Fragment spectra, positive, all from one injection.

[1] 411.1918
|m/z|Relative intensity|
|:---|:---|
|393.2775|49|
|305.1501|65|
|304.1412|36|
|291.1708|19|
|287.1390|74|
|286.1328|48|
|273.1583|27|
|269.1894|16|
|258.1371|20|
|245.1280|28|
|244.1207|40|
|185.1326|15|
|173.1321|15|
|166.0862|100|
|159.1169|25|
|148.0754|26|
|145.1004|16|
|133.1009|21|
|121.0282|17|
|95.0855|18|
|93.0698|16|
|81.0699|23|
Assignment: Fragments: 305.1501 C16H21N2O4+, 287.1390 C16H19N2O3+, 245.1280 C14H17N2O2+, 166.0862 C9H12NO2+. Tentative composition C23H27N2O5+. Retention 256 s.

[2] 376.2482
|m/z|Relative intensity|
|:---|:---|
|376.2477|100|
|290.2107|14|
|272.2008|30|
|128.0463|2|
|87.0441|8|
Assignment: Tentative composition C22H34NO4+. Retention 251 s.

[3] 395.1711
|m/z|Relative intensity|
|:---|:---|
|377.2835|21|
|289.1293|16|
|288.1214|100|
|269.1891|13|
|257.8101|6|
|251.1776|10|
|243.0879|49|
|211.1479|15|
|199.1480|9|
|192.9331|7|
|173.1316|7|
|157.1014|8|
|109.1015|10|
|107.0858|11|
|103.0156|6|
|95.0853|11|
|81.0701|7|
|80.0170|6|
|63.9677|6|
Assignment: Candidate ion formulas, none certain: C21H23N4O4+, score 0.59. Top candidate: [M+H]+ of C21H22N4O4. Low-mass fragments fit 157.1014 C12H13+, 109.1015 C8H13+, 107.0858 C8H11+, 95.0853 C7H11+, 81.0701 C6H9+. Retention 253 s.

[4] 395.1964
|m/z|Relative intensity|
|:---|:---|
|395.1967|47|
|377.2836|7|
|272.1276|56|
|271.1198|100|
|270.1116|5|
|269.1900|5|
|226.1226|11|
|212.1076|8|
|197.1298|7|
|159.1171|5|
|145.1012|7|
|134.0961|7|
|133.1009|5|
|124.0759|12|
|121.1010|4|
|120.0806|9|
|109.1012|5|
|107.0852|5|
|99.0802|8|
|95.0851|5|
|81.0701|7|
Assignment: Tentative composition C23H27N2O4+. Retention 257 s.

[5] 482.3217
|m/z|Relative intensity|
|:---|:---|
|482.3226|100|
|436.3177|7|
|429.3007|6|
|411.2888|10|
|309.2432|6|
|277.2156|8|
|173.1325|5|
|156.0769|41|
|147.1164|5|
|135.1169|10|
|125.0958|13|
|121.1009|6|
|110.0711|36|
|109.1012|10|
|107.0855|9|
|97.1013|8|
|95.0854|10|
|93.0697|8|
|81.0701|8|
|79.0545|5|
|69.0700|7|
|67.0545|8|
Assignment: Candidate ion formulas, none certain: C25H44N3O6+, score 0.80. Top candidate: [M+H]+ of C25H43N3O6. Low-mass fragments fit 156.0769 C6H10N3O2+, 125.0958 C8H13O+, 110.0711 C5H8N3+, 109.1012 C8H13+, 95.0854 C7H11+. Retention 257 s.

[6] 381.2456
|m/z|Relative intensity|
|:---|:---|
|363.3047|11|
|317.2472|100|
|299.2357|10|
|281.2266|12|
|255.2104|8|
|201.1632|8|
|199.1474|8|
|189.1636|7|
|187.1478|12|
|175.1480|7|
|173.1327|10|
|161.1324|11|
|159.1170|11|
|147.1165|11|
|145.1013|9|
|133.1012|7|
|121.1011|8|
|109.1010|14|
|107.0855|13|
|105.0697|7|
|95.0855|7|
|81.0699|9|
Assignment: Assigned ions: 317.2472 C21H33O2+, 109.1010 C8H13+. Tentative composition C22H37O3S+. Retention 264 s.

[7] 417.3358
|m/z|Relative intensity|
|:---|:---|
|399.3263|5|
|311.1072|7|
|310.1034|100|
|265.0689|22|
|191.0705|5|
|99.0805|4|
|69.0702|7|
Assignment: Tentative composition C27H45O3+. Much of the strong signal is not assigned to this ion. Retention 251 s.

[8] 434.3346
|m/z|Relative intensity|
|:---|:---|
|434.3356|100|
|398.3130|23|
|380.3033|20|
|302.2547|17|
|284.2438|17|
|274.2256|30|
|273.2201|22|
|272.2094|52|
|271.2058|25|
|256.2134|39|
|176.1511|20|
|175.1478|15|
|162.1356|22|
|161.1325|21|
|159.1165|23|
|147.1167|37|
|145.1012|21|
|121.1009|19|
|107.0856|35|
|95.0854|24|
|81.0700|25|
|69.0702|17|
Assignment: Ion C27H45O4+, likely [M+H]+ of C27H44O4; structure open. The selected precursor is its M+1 isotope peak. Retention 249 s.

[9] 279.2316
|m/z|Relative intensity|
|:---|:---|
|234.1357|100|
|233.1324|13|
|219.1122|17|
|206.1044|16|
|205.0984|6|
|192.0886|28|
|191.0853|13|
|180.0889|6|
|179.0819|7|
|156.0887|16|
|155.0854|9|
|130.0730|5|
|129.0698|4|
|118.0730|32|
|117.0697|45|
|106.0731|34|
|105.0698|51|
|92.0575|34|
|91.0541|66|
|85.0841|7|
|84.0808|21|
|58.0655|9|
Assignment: Low-mass fragments fit 105.0698 C8H9+, 91.0541 C7H7+, 58.0655 C3H8N+. Retention 263 s.

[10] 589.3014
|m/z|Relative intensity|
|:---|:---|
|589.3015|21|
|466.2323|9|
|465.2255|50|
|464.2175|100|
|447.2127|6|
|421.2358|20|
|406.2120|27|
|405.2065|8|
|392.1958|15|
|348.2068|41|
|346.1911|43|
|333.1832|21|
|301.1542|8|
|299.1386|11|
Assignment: Ion C33H41N4O6+, likely [M+H]+ of C33H40N4O6; structure open. Retention 262 s.
Chance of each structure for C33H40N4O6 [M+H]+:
  CC=C1C(=CC2=NC(=Cc3[nH]c(CC4NC(=O)C(CC)=C4C)c(C)c3CCC(=O)O)C(CCC(=O)O)=C2C)NC(=O)C1C (in silico), p=0.10
  other, p=0.90

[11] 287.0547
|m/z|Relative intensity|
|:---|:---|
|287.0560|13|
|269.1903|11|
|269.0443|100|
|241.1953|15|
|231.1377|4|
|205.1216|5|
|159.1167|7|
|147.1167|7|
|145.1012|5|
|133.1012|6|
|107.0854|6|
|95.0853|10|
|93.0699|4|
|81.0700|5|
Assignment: Tentative composition C15H11O6+. Retention 262 s.

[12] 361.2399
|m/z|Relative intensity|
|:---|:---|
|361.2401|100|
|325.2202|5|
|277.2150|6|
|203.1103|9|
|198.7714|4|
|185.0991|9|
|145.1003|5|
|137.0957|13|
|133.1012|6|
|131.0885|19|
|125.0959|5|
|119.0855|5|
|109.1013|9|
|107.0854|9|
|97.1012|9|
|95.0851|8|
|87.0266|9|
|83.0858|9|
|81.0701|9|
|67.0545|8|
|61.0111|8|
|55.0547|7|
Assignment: Candidate ion formulas, none certain: C19H37O4S+, score 0.77. Top candidate: [M+H]+ of C19H36O4S. Under C19H37O4S+: main product ions: 137.0957 C9H13O+, 131.0885 C7H15S+, 109.1013 C8H13+, 107.0854 C8H11+, 87.0266 C4H7S+, 81.0701 C6H9+. Retention 238 s.

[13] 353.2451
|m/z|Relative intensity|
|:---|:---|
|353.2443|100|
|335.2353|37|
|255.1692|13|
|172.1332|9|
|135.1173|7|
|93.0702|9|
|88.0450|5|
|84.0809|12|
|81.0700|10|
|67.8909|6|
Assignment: Losses from the precursor: H2O to 335.2353. Low-mass fragments fit 172.1332 C9H18NO2+, 93.0702 C7H9+, 84.0809 C5H10N+, 81.0700 C6H9+. Retention 245 s.

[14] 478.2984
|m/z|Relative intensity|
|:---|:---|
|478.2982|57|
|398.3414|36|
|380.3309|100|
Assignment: Assigned ions: 398.3414 C27H44NO+, 380.3309 C27H42N+. Tentative composition C27H44NO4S+. Retention 253 s.

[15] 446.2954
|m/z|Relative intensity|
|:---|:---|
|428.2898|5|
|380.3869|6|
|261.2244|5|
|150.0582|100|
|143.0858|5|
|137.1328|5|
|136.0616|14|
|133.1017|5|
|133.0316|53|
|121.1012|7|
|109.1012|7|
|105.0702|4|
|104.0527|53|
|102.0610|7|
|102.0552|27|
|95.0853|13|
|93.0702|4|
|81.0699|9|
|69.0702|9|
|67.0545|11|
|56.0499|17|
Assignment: Low-mass fragments fit 136.0616 C5H6N5+, 102.0552 C4H8NO2+, 95.0853 C7H11+, 67.0545 C5H7+, 56.0499 C3H6N+. Retention 239 s.

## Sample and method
Source given for the study: environmental samples
Instrument: Q Exactive
Method: C18 reversed-phase, positive mode, Q Exactive DDA
Title: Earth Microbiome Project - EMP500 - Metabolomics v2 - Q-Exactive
